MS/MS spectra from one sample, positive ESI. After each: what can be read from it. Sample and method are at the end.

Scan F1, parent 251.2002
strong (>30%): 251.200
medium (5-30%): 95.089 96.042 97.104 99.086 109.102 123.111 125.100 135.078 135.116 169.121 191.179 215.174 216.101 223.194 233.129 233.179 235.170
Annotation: Ion formula probably C16H27O2+. This scan alone may not settle the call. Eluted at 257 s.

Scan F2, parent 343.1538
strong (>30%): 163.077 [C10H11O2+ (loss of C10H12O3)]
medium (5-30%): 105.029 128.144 144.138 154.115 164.075 189.116 191.111 193.124 [C12H17O2+ (loss of C8H6O3)] 226.146 291.205 295.231 298.225 305.165 307.196 309.209 323.188 325.186
Annotation: Likely Di(propylene glycol) dibenzoate, CC(COCC(C)OC(=O)c1ccccc1)OC(=O)c1ccccc1 or a close isomer (C20H22O5, [M+H]+). (p = 0.74). Eluted at 257 s.
Candidates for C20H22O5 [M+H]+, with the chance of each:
43% Di(propylene glycol) dibenzoate, CC(COCC(C)OC(=O)c1ccccc1)OC(=O)c1ccccc1
3% 2-(2-benzoyloxypropoxy)propyl benzoate, CC(COC(=O)c1ccccc1)OCC(C)OC(=O)c1ccccc1
54% none of these

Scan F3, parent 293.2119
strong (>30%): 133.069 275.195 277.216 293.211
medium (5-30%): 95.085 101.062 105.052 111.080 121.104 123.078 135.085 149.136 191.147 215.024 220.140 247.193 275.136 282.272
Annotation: The ion is C18H29O3+. This scan alone may not settle the call. Much of the strong signal is not assigned to this ion. Eluted at 258 s.

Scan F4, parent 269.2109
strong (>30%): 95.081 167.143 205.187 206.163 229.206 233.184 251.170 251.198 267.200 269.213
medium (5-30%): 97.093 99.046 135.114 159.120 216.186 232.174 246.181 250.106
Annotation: Ion formula probably C16H29O3+. Much of the strong signal is not assigned to this ion. Eluted at 260 s.

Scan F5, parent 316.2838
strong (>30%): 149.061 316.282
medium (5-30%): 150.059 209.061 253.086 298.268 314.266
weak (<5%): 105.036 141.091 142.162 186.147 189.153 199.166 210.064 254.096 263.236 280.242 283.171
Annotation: Ion formula probably C18H38NO3+. Eluted at 261 s.

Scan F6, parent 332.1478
strong (>30%): 149.060 [C9H9O2+ (loss of C9H13NO3)]
medium (5-30%): 105.033 [C7H5O+] 131.077 147.118 [C11H15+ (loss of C7H7NO5)] 148.981 149.012 149.109 150.060 172.170 178.140 181.126 188.132 226.226 246.171 250.167 253.090 296.229 330.265
Annotation: Ion formula probably C18H22NO5+. (p = 0.57). Eluted at 261 s.

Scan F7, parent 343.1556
strong (>30%): 163.075 [C10H11O2+ (loss of C10H12O3)]
medium (5-30%): 105.035 [C7H5O+] 132.097 156.164 164.081 209.116 [C12H17O3+ (loss of C8H6O2)] 228.194 263.203 312.252 323.240 324.213 325.193 341.240
weak (<5%): 95.085 [C7H11+] 109.098 241.138 309.194 341.277
Annotation: Likely Di(propylene glycol) dibenzoate, CC(COCC(C)OC(=O)c1ccccc1)OC(=O)c1ccccc1 or a close isomer (C20H22O5, [M+H]+). (p = 0.74). Eluted at 261 s.
Candidates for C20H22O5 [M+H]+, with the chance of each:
43% Di(propylene glycol) dibenzoate, CC(COCC(C)OC(=O)c1ccccc1)OC(=O)c1ccccc1
57% none of these

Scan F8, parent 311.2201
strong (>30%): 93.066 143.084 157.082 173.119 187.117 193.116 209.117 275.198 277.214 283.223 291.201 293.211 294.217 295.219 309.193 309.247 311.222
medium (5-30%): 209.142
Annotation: The ion is C18H31O4+. This scan alone may not settle the call. Eluted at 262 s.

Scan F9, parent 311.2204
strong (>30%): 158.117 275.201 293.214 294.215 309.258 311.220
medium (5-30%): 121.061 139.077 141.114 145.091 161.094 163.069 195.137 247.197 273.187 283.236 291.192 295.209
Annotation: Ion formula probably C18H31O4+. Much of the strong signal is not assigned to this ion. Eluted at 264 s.

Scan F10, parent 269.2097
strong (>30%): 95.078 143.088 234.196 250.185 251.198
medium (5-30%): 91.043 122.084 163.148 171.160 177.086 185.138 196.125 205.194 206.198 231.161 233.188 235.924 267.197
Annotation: The ion is C16H29O3+. This scan alone may not settle the call. Much of the strong signal is not assigned to this ion. Eluted at 264 s.

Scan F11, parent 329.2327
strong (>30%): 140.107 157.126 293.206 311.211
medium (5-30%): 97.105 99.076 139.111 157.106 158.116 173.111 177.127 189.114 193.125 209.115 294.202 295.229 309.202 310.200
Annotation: Ion formula probably C18H33O5+. This scan alone may not settle the call. Much of the strong signal is not assigned to this ion. Eluted at 265 s.

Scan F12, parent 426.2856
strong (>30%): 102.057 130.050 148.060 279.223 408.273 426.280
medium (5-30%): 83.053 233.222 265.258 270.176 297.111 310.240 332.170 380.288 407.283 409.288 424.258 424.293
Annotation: Formula: undetermined. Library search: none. Eluted at 265 s.

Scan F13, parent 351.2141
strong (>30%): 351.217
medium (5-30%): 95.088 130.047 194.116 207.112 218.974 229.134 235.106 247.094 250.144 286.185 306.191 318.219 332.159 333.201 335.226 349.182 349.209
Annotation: Ion formula probably C20H31O5+. This scan alone may not settle the call. Eluted at 265 s.

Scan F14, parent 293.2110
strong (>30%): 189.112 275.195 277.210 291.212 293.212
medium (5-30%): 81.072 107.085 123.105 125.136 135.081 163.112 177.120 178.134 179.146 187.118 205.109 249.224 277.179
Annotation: The ion is C18H29O3+. This scan alone may not settle the call. Much of the strong signal is not assigned to this ion. Eluted at 266 s.

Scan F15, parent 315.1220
strong (>30%): 149.061 [C9H9O2+ (loss of C9H10O3)]
medium (5-30%): 150.065 153.062 158.112 296.254
weak (<5%): 83.086 97.089 105.032 [C7H5O+ benzoyl] 147.119 169.158 181.136 209.125 227.046 259.195 262.226 281.137 296.204 299.256
Annotation: Likely Diethylene glycol dibenzoate, O=C(OCCOCCOC(=O)c1ccccc1)c1ccccc1 (C18H18O5, [M+H]+). This scan alone may not settle the call. (p = 0.85). Eluted at 266 s.
Candidates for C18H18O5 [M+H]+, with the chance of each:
85% Diethylene glycol dibenzoate, O=C(OCCOCCOC(=O)c1ccccc1)c1ccccc1
15% none of these

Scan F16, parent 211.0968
strong (>30%): 149.059 [C9H9O2+ (loss of C2H6O2)] 193.121
medium (5-30%): 83.084 [C6H11+ (loss of C5H4O4)] 91.055 [C7H7+ (loss of C4H8O4)] 95.056 105.034 [C7H5O+ (loss of C4H10O3)] 105.058 121.069 150.055 175.073 175.110 183.035 194.098
weak (<5%): 105.073 107.048 [C7H7O+ (loss of C4H8O3)] 154.038 189.023 197.965
Annotation: Tentatively 2-(2-Hydroxyethoxy)ethyl benzoate, O=C(OCCOCCO)c1ccccc1 (C11H14O4, [M+H]+). Class: Benzene and substituted derivatives. This scan alone may not settle the call. (p = 0.51). Eluted at 267 s.
Candidates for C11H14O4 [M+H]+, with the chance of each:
51% 2-(2-Hydroxyethoxy)ethyl benzoate, O=C(OCCOCCO)c1ccccc1
49% none of these

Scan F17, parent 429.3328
strong (>30%): 429.335 [C23H45N2O5+ precursor]
medium (5-30%): 118.054 142.123 [C8H16NO+] 148.060 [C5H10NO4+] 149.069 226.217 [C14H28NO+] 265.246 300.286 427.303
weak (<5%): 102.057 [C4H8NO2+] 135.118 [C10H15+] 139.104 163.147 [C12H19+] 178.142 [C8H20NO3+] 248.249 266.177 295.205 298.242
Annotation: Ion formula probably C23H45N2O5+. This scan alone may not settle the call. (p = 0.72). Eluted at 267 s.

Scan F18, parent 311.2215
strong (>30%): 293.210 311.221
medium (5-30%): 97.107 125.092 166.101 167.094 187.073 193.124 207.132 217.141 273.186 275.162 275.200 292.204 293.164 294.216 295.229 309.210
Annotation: Ion formula probably C18H31O4+. Eluted at 267 s.

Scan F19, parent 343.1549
strong (>30%): 163.074 [C10H11O2+ (loss of C10H12O3)]
medium (5-30%): 105.031 125.093 167.110 179.077 222.072 231.170 296.234 325.188 341.276
weak (<5%): 123.011 164.084 167.054 179.103 193.119 211.104 325.221 327.065
Annotation: Likely Di(propylene glycol) dibenzoate, CC(COCC(C)OC(=O)c1ccccc1)OC(=O)c1ccccc1 or a close isomer (C20H22O5, [M+H]+). (p = 0.74). Eluted at 267 s.
Candidates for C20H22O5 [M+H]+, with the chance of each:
43% Di(propylene glycol) dibenzoate, CC(COCC(C)OC(=O)c1ccccc1)OC(=O)c1ccccc1
8% 2-(2-benzoyloxypropoxy)propyl benzoate, CC(COC(=O)c1ccccc1)OCC(C)OC(=O)c1ccccc1
5% 3-(3-benzoyloxypropoxy)propyl benzoate, O=C(OCCCOCCCOC(=O)c1ccccc1)c1ccccc1
44% none of these

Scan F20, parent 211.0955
strong (>30%): 105.036 149.059 [C9H9O2+ (loss of C2H6O2)]
medium (5-30%): 82.989 149.100 150.064 193.126
weak (<5%): 131.085 [C10H11+ (loss of CH4O4)] 147.118 151.077 153.098 191.136 192.155 193.816 195.112
Annotation: Tentatively 2-(2-Hydroxyethoxy)ethyl benzoate, O=C(OCCOCCO)c1ccccc1 (C11H14O4, [M+H]+). Class: Benzene and substituted derivatives. This scan alone may not settle the call. (p = 0.51). Eluted at 268 s.
Candidates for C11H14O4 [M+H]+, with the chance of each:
51% 2-(2-Hydroxyethoxy)ethyl benzoate, O=C(OCCOCCO)c1ccccc1
49% none of these

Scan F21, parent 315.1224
strong (>30%): 149.061 [C9H9O2+ (loss of C9H10O3)]
medium (5-30%): 105.032 [C7H5O+] 149.037 150.062
weak (<5%): 147.073 168.134 172.100 185.117 203.107 208.091 228.167 238.223 249.202 277.171 279.171 279.274 296.263 313.263
Annotation: [M+H]+ of C18H18O5; a weak lead is Diethylene glycol dibenzoate, O=C(OCCOCCOC(=O)c1ccccc1)c1ccccc1 or something close to it. (p = 0.57). Eluted at 268 s.
Candidates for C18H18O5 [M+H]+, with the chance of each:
43% Diethylene glycol dibenzoate, O=C(OCCOCCOC(=O)c1ccccc1)c1ccccc1
57% none of these

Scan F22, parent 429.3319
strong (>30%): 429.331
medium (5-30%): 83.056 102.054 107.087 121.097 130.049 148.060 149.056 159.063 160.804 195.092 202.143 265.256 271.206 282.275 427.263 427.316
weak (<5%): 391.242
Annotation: Ion formula probably C23H45N2O5+. This scan alone may not settle the call. Eluted at 268 s.

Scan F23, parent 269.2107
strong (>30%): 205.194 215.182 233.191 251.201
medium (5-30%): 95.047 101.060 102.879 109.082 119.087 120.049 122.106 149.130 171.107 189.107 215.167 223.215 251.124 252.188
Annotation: Ion formula probably C16H29O3+. Much of the strong signal is not assigned to this ion. Eluted at 269 s.

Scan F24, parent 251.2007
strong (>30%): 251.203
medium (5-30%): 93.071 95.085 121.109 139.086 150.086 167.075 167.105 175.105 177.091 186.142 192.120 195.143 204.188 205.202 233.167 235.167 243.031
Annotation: The ion is C16H27O2+. This scan alone may not settle the call. Eluted at 270 s.

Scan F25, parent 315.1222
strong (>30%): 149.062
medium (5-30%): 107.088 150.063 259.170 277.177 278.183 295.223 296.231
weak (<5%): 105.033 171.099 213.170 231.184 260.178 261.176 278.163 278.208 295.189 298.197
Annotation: The ion is C18H19O5+. This scan alone may not settle the call. Much of the strong signal is not assigned to this ion. Eluted at 271 s.

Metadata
Sample origin: Homo sapiens
Mass spectrometer: maXis
Extract: 80% methanol
Method: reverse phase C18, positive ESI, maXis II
Treatment: decomposition of donor body outdoors
Clinical group: deceased
Material: skin swab
Project: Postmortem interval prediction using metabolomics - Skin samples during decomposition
